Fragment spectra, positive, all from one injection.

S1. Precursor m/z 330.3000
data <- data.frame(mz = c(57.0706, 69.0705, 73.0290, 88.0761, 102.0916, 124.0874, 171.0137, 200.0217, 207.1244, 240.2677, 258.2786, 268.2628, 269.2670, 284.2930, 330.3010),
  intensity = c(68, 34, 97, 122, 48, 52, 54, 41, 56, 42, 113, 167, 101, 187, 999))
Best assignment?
Ion formula probably C19H40NO3+. This ion alone may not settle the call. RT 2.5 min.

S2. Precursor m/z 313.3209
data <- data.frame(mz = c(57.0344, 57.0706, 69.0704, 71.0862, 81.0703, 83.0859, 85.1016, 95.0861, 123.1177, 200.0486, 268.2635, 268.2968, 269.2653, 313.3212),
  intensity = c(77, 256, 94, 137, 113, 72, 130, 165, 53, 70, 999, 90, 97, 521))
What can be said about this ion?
[M+H]+ of C19H40N2O; a weak lead is N-[3-(dimethylamino)propyl]tetradecanamide, CCCCCCCCCCCCCC(=O)NCCCN(C)C or something close to it. Estimated probability 0.66. RT 2.5 min.
Chance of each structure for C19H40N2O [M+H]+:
- 0.66 N-[3-(dimethylamino)propyl]tetradecanamide, CCCCCCCCCCCCCC(=O)NCCCN(C)C
- 0.34 other
Annotated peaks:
- m/z 313.3212 precursor
- m/z 268.2635 C17H34NO+ (C2H7N lost)
- m/z 123.1177 C9H15+ (C10H26N2O lost)
- m/z 95.0861 C7H11+
- m/z 85.1016 C6H13+
- m/z 83.0859 C6H11+
- m/z 81.0703 C6H9+
- m/z 71.0862 C5H11+
- m/z 69.0704 C5H9+
- m/z 57.0706 C4H9+
- m/z 57.0344 C3H5O+

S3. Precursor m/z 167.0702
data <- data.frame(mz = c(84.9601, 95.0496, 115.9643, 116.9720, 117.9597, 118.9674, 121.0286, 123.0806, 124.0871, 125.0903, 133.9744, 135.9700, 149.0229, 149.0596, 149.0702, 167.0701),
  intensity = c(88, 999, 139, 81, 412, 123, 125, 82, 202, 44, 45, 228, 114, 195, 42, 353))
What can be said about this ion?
Tentatively 4-ethoxybenzoic acid, CCOc1ccc(C(=O)O)cc1 (C9H10O3, [M+H]+). Class: Benzene and substituted derivatives. Estimated probability 0.53. RT 2.5 min.
Chance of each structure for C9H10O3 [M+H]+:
- 0.53 4-ethoxybenzoic acid, CCOc1ccc(C(=O)O)cc1
- 0.03 3-ethoxybenzoic acid, CCOc1cccc(C(=O)O)c1
- 0.44 other
Annotated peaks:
- m/z 167.0701 precursor
- m/z 149.0596 C9H9O2+ (H2O lost)
- m/z 123.0806 C8H11O+ (CO2 lost)
- m/z 121.0286 C7H5O2+ (C2H6O lost)
- m/z 95.0496 C6H7O+ (C3H4O2 lost)

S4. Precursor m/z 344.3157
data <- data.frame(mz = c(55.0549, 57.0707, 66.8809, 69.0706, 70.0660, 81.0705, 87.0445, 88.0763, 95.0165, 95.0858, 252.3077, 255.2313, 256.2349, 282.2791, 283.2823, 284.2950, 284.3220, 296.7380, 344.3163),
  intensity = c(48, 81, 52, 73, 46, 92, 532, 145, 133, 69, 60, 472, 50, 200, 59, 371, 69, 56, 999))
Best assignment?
Ion formula probably C20H42NO3+. Estimated probability 0.80. RT 2.5 min.
Annotated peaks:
- m/z 344.3163 precursor
- m/z 284.2950 C18H38NO+ (C2H4O2 lost)
- m/z 282.2791 C18H36NO+ (C2H6O2 lost)
- m/z 255.2313 C16H31O2+ (C4H11NO lost)
- m/z 95.0858 C7H11+
- m/z 88.0763 C4H10NO+
- m/z 87.0445 C4H7O2+
- m/z 81.0705 C6H9+
- m/z 70.0660 C4H8N+
- m/z 69.0706 C5H9+
- m/z 57.0707 C4H9+
- m/z 55.0549 C4H7+

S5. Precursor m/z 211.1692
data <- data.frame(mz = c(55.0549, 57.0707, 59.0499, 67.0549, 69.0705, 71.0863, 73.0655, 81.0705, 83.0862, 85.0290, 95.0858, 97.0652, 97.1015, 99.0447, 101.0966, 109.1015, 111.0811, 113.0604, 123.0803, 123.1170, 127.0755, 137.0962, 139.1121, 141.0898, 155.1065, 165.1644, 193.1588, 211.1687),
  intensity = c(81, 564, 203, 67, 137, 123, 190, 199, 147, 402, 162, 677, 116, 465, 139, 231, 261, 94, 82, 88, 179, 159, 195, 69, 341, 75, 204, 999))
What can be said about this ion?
C13H23O2+; most likely C13H22O2 as [M+H]+. No structure assigned. Estimated probability 0.83. RT 2.5 min.
Annotated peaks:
- m/z 211.1687 precursor
- m/z 193.1588 C13H21O+ (H2O lost)
- m/z 165.1644 C12H21+ (CH2O2 lost)
- m/z 155.1065 C9H15O2+ (C4H8 lost)
- m/z 139.1121 C9H15O+ (C4H8O lost)
- m/z 137.0962 C9H13O+ (C4H10O lost)
- m/z 127.0755 C7H11O2+ (C6H12 lost)
- m/z 123.1170 C9H15+ (C4H8O2 lost)
- m/z 123.0803 C8H11O+ (C5H12O lost)
- m/z 113.0604 C6H9O2+ (C7H14 lost)
- m/z 111.0811 C7H11O+ (C6H12O lost)
- m/z 109.1015 C8H13+ (C5H10O2 lost)
- m/z 101.0966 C6H13O+ (C7H10O lost)
- m/z 99.0447 C5H7O2+ (C8H16 lost)
- m/z 97.1015 C7H13+ (C6H10O2 lost)
- m/z 97.0652 C6H9O+ (C7H14O lost)
- m/z 95.0858 C7H11+ (C6H12O2 lost)
- m/z 85.0290 C4H5O2+ (C9H18 lost)
- m/z 83.0862 C6H11+ (C7H12O2 lost)
- m/z 81.0705 C6H9+ (C7H14O2 lost)
- m/z 73.0655 C4H9O+ (C9H14O lost)
- m/z 71.0863 C5H11+ (C8H12O2 lost)
- m/z 69.0705 C5H9+ (C8H14O2 lost)
- m/z 67.0549 C5H7+ (C8H16O2 lost)
- m/z 59.0499 C3H7O+ (C10H16O lost)
- m/z 57.0707 C4H9+ (C9H14O2 lost)
- m/z 55.0549 C4H7+ (C9H16O2 lost)

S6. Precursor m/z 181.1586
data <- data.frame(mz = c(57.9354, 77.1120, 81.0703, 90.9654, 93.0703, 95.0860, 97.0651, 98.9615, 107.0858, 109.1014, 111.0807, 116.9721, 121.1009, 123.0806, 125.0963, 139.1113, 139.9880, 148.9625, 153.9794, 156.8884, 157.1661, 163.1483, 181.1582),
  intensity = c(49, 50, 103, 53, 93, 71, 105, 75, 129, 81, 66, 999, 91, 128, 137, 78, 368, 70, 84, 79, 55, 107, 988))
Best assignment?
Ion formula C12H21O+; adduct and structure open. RT 2.5 min.

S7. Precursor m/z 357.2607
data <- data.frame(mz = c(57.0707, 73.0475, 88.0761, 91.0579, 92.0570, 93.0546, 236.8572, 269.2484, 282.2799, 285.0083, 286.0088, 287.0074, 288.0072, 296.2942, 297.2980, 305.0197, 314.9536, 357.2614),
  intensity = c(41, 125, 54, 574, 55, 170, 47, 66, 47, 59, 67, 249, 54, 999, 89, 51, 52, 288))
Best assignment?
Ion formula C18H38NaO5+; adduct and structure open. This ion alone may not settle the call. Much of the strong signal is not assigned to this ion. RT 2.6 min.

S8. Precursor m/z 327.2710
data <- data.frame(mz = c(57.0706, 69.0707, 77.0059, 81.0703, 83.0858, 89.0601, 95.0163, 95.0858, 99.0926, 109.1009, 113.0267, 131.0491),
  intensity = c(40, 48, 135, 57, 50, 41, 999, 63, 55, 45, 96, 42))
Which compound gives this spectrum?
Low-mass fragments fit 95.0858 C7H11+, 81.0703 C6H9+. RT 2.6 min.

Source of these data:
Organism listed for the study: Rattus norvegicus
Acquired on: Q Exactive
Method: wash method
Dataset: ONR Primary - Stool and Plasma
Tags: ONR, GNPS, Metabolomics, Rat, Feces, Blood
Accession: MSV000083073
